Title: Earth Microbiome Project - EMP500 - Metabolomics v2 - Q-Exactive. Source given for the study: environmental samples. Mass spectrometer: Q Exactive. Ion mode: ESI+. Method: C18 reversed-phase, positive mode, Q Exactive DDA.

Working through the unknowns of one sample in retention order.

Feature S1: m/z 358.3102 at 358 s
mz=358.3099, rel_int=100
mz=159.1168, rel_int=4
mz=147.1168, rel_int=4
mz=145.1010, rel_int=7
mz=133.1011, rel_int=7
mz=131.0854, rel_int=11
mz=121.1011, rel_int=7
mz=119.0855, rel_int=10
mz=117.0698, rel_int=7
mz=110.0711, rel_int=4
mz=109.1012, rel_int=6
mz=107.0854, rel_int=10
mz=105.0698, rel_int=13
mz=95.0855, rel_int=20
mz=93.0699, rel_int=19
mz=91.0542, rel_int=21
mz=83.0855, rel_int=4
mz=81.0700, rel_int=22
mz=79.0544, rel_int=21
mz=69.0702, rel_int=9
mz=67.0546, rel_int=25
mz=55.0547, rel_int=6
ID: Tentative composition C24H40NO+. Confidence 0.82.
Peak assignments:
- 55.0547: C4H7+
- 67.0546: C5H7+
- 69.0702: C5H9+
- 79.0544: C6H7+
- 81.0700: C6H9+
- 83.0855: C6H11+
- 91.0542: C7H7+
- 93.0699: C7H9+
- 95.0855: C7H11+
- 105.0698: C8H9+
- 107.0854: C8H11+
- 109.1012: C8H13+
- 117.0698: C9H9+
- 119.0855: C9H11+
- 121.1011: C9H13+
- 131.0854: C10H11+
- 133.1011: C10H13+
- 145.1010: C11H13+
- 147.1168: C11H15+
- 159.1168: C12H15+
- 358.3099: C24H40NO+ (precursor)

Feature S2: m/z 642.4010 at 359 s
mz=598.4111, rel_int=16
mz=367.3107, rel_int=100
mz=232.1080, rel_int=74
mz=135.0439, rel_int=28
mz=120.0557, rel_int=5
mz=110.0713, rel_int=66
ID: Neutral losses: CO2 to 598.4111. Small ions: 120.0557 C6H6N3+, 110.0713 C5H8N3+. Possible markers: 110.0713 (histidine immonium). Ranked ion formulas (unconfirmed): C38H52N5O4+, score 0.17. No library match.

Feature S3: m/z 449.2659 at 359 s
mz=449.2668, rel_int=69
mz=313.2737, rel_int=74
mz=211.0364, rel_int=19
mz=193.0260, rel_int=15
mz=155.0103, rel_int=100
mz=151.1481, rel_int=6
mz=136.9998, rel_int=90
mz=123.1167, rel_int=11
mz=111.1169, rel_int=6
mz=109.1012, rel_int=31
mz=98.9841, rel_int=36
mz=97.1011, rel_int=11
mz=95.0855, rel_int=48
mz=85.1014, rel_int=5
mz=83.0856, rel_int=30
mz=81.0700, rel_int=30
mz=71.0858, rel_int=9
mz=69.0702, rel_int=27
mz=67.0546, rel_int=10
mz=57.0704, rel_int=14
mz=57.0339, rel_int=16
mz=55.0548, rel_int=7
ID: Tentative composition C22H42O7P+. This ion alone may not settle the call. Confidence 0.56.
Peak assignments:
- 55.0548: C4H7+
- 57.0339: C3H5O+
- 57.0704: C4H9+
- 67.0546: C5H7+
- 69.0702: C5H9+
- 71.0858: C5H11+
- 81.0700: C6H9+
- 83.0856: C6H11+
- 85.1014: C6H13+
- 95.0855: C7H11+
- 97.1011: C7H13+
- 98.9841: H4O4P+
- 109.1012: C8H13+
- 111.1169: C8H15+
- 123.1167: C9H15+
- 136.9998: C3H6O4P+
- 151.1481: C11H19+
- 155.0103: C3H8O5P+
- 193.0260: C6H10O5P+
- 211.0364: C6H12O6P+
- 313.2737: C19H37O3+
- 449.2668: C22H42O7P+ (precursor)

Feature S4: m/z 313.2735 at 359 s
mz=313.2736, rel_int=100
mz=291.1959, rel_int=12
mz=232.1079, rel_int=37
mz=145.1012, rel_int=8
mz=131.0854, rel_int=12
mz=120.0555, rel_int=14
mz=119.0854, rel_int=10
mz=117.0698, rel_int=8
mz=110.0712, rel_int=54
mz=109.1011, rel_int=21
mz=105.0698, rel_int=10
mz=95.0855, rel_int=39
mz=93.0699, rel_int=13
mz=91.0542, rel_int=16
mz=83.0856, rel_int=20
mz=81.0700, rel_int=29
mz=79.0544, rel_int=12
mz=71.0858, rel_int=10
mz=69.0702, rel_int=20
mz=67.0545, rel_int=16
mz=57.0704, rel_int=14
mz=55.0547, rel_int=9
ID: Ion formula C19H37O3+; adduct and structure open. Confidence 1.00.
Peak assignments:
- 55.0547: C4H7+
- 57.0704: C4H9+
- 67.0545: C5H7+
- 69.0702: C5H9+
- 71.0858: C5H11+
- 79.0544: C6H7+
- 81.0700: C6H9+
- 83.0856: C6H11+
- 91.0542: C7H7+
- 93.0699: C7H9+
- 95.0855: C7H11+
- 105.0698: C8H9+
- 109.1011: C8H13+
- 117.0698: C9H9+
- 119.0854: C9H11+
- 131.0854: C10H11+
- 145.1012: C11H13+
- 313.2736: C19H37O3+ (precursor)

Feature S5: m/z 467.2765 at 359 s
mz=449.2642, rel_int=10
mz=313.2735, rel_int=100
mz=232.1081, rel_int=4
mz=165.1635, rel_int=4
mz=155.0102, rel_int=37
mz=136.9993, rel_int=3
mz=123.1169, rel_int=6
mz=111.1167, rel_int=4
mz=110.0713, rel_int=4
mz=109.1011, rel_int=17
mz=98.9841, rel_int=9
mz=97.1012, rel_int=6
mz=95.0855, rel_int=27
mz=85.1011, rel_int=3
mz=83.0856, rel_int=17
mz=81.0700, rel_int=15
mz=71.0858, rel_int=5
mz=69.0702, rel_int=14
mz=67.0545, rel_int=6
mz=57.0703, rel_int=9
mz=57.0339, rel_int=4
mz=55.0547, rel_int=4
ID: Tentative composition C22H44O8P+. Confidence 0.68.
Peak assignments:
- 55.0547: C4H7+
- 57.0703: C4H9+
- 67.0545: C5H7+
- 69.0702: C5H9+
- 71.0858: C5H11+
- 81.0700: C6H9+
- 83.0856: C6H11+
- 95.0855: C7H11+
- 97.1012: C7H13+
- 98.9841: H4O4P+
- 109.1011: C8H13+
- 123.1169: C9H15+
- 155.0102: C3H8O5P+
- 313.2735: C19H37O3+

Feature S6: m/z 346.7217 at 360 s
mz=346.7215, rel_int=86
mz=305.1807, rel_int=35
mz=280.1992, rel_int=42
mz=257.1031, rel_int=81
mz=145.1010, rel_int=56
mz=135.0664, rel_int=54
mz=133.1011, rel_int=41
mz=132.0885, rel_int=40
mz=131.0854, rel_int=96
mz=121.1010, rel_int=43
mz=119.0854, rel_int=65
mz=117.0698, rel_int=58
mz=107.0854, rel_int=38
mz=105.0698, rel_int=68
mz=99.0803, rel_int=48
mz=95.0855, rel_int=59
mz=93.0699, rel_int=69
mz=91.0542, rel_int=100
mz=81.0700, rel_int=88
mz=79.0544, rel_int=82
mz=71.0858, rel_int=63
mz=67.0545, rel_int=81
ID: Small ions: 145.1010 C11H13+, 135.0664 C6H7N4+, 133.1011 C10H13+, 131.0854 C10H11+, 121.1010 C9H13+, 119.0854 C9H11+, 117.0698 C9H9+, 107.0854 C8H11+, 105.0698 C8H9+, 99.0803 C6H11O+, 95.0855 C7H11+, 93.0699 C7H9+, 91.0542 C7H7+, 81.0700 C6H9+, 79.0544 C6H7+, 71.0858 C5H11+, 67.0545 C5H7+. Possible markers: 91.0542 (benzyl or tropylium). No formula scored well. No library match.

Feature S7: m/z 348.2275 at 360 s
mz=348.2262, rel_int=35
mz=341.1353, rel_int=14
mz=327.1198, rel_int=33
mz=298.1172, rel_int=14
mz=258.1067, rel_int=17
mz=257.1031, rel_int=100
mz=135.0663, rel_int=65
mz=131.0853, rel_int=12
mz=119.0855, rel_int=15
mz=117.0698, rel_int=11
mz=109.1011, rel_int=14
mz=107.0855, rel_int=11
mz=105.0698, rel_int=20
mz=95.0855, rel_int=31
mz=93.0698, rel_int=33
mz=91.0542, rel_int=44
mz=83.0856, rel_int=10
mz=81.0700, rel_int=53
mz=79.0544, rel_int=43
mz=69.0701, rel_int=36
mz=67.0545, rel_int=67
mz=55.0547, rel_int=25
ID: Small ions: 135.0663 C6H7N4+, 131.0853 C10H11+, 119.0855 C9H11+, 117.0698 C9H9+, 109.1011 C8H13+, 107.0855 C8H11+, 105.0698 C8H9+, 95.0855 C7H11+, 93.0698 C7H9+, 91.0542 C7H7+, 83.0856 C6H11+, 81.0700 C6H9+, 79.0544 C6H7+, 69.0701 C5H9+, 67.0545 C5H7+, 55.0547 C4H7+. Possible markers: 91.0542 (benzyl or tropylium). No formula scored well. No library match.

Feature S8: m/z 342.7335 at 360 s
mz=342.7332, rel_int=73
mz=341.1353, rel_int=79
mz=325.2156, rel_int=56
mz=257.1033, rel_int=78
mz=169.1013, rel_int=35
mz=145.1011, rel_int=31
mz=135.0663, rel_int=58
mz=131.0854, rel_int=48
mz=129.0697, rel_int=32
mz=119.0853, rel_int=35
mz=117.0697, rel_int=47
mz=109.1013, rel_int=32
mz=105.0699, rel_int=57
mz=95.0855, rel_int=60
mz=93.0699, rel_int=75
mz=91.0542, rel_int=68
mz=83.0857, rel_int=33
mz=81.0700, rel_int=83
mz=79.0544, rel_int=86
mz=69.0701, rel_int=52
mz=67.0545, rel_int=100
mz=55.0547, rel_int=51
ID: Small ions: 135.0663 C6H7N4+, 131.0854 C10H11+, 129.0697 C10H9+, 119.0853 C9H11+, 117.0697 C9H9+, 109.1013 C8H13+, 105.0699 C8H9+, 95.0855 C7H11+, 93.0699 C7H9+, 91.0542 C7H7+, 83.0857 C6H11+, 81.0700 C6H9+, 79.0544 C6H7+, 69.0701 C5H9+, 67.0545 C5H7+. Possible markers: 91.0542 (benzyl or tropylium). No formula scored well. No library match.

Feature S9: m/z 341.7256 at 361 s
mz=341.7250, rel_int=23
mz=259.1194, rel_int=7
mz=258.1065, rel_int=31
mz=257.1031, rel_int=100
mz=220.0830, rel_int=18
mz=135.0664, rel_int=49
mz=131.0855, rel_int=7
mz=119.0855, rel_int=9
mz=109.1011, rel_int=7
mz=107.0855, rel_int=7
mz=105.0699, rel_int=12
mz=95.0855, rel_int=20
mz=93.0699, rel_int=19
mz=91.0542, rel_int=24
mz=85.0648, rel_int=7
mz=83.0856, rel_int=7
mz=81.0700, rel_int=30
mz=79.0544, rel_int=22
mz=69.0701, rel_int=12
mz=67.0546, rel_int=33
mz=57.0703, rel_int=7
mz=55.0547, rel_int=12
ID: Small ions: 135.0664 C6H7N4+, 131.0855 C10H11+, 119.0855 C9H11+, 109.1011 C8H13+, 107.0855 C8H11+, 105.0699 C8H9+, 95.0855 C7H11+, 93.0699 C7H9+, 91.0542 C7H7+, 85.0648 C5H9O+, 83.0856 C6H11+, 81.0700 C6H9+, 79.0544 C6H7+, 69.0701 C5H9+, 67.0546 C5H7+, 57.0703 C4H9+. Possible markers: 91.0542 (benzyl or tropylium). No formula scored well. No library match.

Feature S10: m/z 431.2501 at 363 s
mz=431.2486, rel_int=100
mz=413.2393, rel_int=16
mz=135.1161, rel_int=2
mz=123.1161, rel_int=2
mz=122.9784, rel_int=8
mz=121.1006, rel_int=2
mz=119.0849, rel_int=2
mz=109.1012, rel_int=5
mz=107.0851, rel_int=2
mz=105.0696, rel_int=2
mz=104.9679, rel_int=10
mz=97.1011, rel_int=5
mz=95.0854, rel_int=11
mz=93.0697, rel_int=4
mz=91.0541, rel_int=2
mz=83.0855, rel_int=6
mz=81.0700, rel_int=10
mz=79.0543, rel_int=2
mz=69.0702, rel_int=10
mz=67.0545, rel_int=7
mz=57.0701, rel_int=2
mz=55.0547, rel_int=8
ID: Tentative composition C19H35N4O7+. The call may need more than this one scan. Confidence 0.68.
Peak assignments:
- 55.0547: C4H7+
- 57.0701: C4H9+
- 67.0545: C5H7+
- 69.0702: C5H9+
- 79.0543: C6H7+
- 81.0700: C6H9+
- 83.0855: C6H11+
- 91.0541: C7H7+
- 93.0697: C7H9+
- 95.0854: C7H11+
- 97.1011: C7H13+
- 105.0696: C8H9+
- 107.0851: C8H11+
- 109.1012: C8H13+
- 119.0849: C9H11+
- 121.1006: C9H13+
- 123.1161: C9H15+
- 135.1161: C10H15+
- 413.2393: C19H33N4O6+
- 431.2486: C19H35N4O7+ (precursor)

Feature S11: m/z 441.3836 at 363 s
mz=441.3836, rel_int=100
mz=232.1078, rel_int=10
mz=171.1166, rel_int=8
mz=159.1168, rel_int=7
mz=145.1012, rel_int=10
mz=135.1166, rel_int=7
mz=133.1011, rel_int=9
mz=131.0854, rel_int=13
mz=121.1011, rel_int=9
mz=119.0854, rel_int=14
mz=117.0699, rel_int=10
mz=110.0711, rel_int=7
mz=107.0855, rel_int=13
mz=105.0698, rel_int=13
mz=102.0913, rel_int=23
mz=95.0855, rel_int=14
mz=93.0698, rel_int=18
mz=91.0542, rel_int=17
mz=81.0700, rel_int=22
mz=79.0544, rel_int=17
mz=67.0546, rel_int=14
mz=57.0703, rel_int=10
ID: Ranked ion formulas (unconfirmed): C29H49N2O+, score 0.66. Top candidate: [M+H]+ of C29H48N2O. Assuming C29H49N2O+: assigned ions: 171.1166 C13H15+, 159.1168 C12H15+, 145.1012 C11H13+, 135.1166 C10H15+, 133.1011 C10H13+, 131.0854 C10H11+, 121.1011 C9H13+, 119.0854 C9H11+, 117.0699 C9H9+, 107.0855 C8H11+, 105.0698 C8H9+, 102.0913 C5H12NO+, 95.0855 C7H11+, 93.0698 C7H9+, 91.0542 C7H7+, 81.0700 C6H9+, 79.0544 C6H7+, 67.0546 C5H7+, 57.0703 C4H9+. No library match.

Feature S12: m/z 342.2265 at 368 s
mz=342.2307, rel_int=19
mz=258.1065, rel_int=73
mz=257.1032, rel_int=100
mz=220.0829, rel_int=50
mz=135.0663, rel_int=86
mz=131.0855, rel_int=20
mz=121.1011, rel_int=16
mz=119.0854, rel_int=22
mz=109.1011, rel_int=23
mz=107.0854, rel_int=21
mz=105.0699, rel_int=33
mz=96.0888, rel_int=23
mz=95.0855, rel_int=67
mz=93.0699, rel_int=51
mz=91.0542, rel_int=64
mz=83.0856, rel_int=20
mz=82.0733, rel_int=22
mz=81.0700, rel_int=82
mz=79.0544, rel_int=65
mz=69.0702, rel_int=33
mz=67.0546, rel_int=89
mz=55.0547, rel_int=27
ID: Small ions: 135.0663 C6H7N4+, 131.0855 C10H11+, 121.1011 C9H13+, 119.0854 C9H11+, 109.1011 C8H13+, 107.0854 C8H11+, 105.0699 C8H9+, 95.0855 C7H11+, 93.0699 C7H9+, 91.0542 C7H7+, 83.0856 C6H11+, 81.0700 C6H9+, 79.0544 C6H7+, 69.0702 C5H9+, 67.0546 C5H7+. Possible markers: 91.0542 (benzyl or tropylium). No formula scored well. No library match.

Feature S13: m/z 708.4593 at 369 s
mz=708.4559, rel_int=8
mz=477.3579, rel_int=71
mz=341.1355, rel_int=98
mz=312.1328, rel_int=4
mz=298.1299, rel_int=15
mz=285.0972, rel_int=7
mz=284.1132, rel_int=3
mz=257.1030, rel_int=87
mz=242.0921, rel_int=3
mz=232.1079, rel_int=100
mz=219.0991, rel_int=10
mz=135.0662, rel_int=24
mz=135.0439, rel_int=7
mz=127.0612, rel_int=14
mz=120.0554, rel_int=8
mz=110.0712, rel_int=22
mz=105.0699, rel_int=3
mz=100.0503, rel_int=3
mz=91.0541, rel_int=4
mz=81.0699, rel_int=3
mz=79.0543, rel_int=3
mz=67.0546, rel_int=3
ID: Small ions: 135.0662 C6H7N4+, 120.0554 C6H6N3+, 110.0712 C5H8N3+. Possible markers: 110.0712 (histidine immonium). No formula scored well. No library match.

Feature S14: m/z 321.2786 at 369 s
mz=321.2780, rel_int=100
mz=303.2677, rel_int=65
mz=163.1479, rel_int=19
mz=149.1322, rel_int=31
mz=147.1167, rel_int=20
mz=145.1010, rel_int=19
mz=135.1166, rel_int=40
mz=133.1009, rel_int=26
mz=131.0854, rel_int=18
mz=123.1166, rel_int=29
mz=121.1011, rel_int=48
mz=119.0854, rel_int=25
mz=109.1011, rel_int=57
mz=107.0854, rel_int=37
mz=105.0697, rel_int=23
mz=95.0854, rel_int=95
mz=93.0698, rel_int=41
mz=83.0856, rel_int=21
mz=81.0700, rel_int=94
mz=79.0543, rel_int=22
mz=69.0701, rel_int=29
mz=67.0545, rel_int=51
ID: Tentatively the lipid FA 21:3 (C21H36O2, [M+H]+). Confidence 0.56.
Peak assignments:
- 67.0545: C5H7+
- 69.0701: C5H9+
- 79.0543: C6H7+
- 81.0700: C6H9+
- 83.0856: C6H11+
- 93.0698: C7H9+
- 95.0854: C7H11+
- 105.0697: C8H9+
- 107.0854: C8H11+
- 109.1011: C8H13+
- 119.0854: C9H11+
- 121.1011: C9H13+
- 123.1166: C9H15+
- 131.0854: C10H11+
- 133.1009: C10H13+
- 135.1166: C10H15+
- 145.1010: C11H13+
- 147.1167: C11H15+
- 149.1322: C11H17+
- 163.1479: C12H19+
- 303.2677: C21H35O+
- 321.2780: C21H37O2+ (precursor)

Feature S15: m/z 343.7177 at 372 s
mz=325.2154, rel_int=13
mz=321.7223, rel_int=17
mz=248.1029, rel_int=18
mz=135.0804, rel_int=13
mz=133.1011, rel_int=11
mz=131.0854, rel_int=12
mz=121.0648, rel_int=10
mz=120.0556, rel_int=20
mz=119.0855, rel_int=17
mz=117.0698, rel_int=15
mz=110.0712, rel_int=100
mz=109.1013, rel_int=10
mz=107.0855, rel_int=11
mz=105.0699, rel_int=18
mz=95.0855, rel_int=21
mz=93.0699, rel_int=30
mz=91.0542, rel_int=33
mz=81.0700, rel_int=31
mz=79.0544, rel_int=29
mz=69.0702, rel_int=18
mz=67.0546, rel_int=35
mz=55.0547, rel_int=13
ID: Small ions: 135.0804 C9H11O+, 133.1011 C10H13+, 131.0854 C10H11+, 121.0648 C8H9O+, 120.0556 C6H6N3+, 119.0855 C9H11+, 117.0698 C9H9+, 110.0712 C5H8N3+, 109.1013 C8H13+, 107.0855 C8H11+, 105.0699 C8H9+, 95.0855 C7H11+, 93.0699 C7H9+, 91.0542 C7H7+, 81.0700 C6H9+, 79.0544 C6H7+, 69.0702 C5H9+, 67.0546 C5H7+. Possible markers: 110.0712 (histidine immonium), 91.0542 (benzyl or tropylium). No formula scored well. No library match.

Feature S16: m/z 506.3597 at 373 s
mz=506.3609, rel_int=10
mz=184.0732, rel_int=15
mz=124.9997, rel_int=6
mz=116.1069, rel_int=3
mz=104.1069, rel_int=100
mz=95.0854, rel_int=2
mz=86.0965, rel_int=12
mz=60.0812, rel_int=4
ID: Probably LPC O-18:2, C26H52NO6P, as [M+H]+. Confidence 0.78.
Peak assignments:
- 60.0812: C3H10N+
- 86.0965: C5H12N+
- 104.1069: C5H14NO+
- 124.9997: C2H6O4P+
- 184.0732: C5H15NO4P+
- 506.3609: C26H53NO6P+ (precursor)

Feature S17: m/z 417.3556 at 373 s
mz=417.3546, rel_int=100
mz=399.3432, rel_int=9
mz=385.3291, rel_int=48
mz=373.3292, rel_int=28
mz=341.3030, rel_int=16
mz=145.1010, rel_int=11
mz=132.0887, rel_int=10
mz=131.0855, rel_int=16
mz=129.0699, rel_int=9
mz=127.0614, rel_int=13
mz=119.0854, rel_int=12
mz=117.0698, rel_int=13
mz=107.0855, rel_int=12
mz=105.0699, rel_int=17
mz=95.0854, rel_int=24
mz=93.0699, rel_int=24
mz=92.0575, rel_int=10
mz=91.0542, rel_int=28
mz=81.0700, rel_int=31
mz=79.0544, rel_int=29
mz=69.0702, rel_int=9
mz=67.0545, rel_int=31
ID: Neutral losses: CH4O to 385.3291. Small ions: 145.1010 C11H13+, 131.0855 C10H11+, 129.0699 C10H9+, 119.0854 C9H11+, 117.0698 C9H9+, 107.0855 C8H11+, 105.0699 C8H9+, 95.0854 C7H11+, 93.0699 C7H9+, 91.0542 C7H7+, 81.0700 C6H9+, 79.0544 C6H7+, 69.0702 C5H9+, 67.0545 C5H7+. Possible markers: 91.0542 (benzyl or tropylium). No formula scored well. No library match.

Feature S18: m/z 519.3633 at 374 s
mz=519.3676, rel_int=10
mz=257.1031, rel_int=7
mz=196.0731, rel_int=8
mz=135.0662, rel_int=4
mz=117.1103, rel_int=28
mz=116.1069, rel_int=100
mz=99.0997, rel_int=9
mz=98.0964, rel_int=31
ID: Small ions: 116.1069 C6H14NO+, 98.0964 C6H12N+. No formula scored well. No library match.

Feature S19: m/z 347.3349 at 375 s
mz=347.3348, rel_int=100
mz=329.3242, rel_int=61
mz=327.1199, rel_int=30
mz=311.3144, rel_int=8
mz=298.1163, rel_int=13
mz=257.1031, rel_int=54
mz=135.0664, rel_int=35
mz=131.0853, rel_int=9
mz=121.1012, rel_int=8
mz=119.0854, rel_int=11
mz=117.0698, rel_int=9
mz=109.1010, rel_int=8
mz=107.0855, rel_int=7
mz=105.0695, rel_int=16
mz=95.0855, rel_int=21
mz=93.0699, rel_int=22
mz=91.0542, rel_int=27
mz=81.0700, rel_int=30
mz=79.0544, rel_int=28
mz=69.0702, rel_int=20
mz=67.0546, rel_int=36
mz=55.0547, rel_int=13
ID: C20H44NO3+; most likely C20H43NO3 as [M+H]+. No structure assigned. The selected precursor is its M+1 isotope peak. Confidence 0.75.

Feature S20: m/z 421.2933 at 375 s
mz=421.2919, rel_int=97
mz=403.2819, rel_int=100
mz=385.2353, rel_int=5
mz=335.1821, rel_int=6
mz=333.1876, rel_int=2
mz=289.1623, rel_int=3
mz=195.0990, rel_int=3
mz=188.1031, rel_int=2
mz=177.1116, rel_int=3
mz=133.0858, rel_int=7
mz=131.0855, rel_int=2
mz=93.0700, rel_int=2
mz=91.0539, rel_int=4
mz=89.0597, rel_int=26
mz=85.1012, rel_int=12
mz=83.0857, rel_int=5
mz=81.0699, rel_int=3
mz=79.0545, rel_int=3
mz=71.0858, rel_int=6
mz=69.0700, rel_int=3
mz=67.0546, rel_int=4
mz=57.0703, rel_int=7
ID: Neutral losses: H2O to 403.2819. Small ions: 133.0858 C6H13O3+, 89.0597 C4H9O2+, 85.1012 C6H13+, 83.0857 C6H11+, 71.0858 C5H11+, 57.0703 C4H9+. Possible markers: 89.0597 (polyethylene glycol unit). Ranked ion formulas (unconfirmed): C23H42NaO5+, score 0.29. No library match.

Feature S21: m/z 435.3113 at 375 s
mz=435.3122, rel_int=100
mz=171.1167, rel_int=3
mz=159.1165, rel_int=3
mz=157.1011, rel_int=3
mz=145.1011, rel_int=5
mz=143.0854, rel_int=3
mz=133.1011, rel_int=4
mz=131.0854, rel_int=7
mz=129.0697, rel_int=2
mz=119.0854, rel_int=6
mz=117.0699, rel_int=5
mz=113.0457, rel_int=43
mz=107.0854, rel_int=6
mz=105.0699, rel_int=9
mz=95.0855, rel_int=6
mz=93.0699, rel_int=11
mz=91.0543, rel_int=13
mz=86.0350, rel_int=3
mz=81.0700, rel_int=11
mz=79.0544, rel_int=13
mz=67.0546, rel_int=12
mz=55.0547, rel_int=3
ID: Small ions: 171.1167 C13H15+, 159.1165 C12H15+, 157.1011 C12H13+, 145.1011 C11H13+, 143.0854 C11H11+, 133.1011 C10H13+, 131.0854 C10H11+, 129.0697 C10H9+, 119.0854 C9H11+, 117.0699 C9H9+, 107.0854 C8H11+, 105.0699 C8H9+, 95.0855 C7H11+, 93.0699 C7H9+, 91.0543 C7H7+, 81.0700 C6H9+, 79.0544 C6H7+, 67.0546 C5H7+, 55.0547 C4H7+. Possible markers: 91.0543 (benzyl or tropylium). No formula scored well. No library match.

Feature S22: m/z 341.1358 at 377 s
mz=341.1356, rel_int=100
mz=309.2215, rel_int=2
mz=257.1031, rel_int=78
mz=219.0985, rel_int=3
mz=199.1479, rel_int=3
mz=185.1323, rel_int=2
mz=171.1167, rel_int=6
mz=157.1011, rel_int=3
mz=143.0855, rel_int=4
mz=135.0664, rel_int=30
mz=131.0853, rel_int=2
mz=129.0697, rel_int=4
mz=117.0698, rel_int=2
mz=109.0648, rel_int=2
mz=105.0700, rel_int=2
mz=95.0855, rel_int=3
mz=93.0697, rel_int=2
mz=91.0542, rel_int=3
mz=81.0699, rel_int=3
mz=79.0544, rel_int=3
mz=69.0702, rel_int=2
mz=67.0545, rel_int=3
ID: C16H17N6O3+; most likely C16H16N6O3 as [M+H]+. No structure assigned. Confidence 0.70.
Peak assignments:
- 67.0545: C5H7+
- 81.0699: C6H9+
- 129.0697: C10H9+
- 135.0664: C6H7N4+
- 143.0855: C11H11+
- 257.1031: C13H13N4O2+
- 341.1356: C16H17N6O3+ (precursor)
Ranked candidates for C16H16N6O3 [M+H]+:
- clathridimine, CN1C(=N)NC(=Nc2nc(Cc3ccc4c(c3)OCO4)cn2C)C1=O: 0.12
- Cc1noc(CNc2ncc(Cc3ccc4c(c3)OCO4)c(N)n2)n1 (in silico): 0.05
- other: 0.83
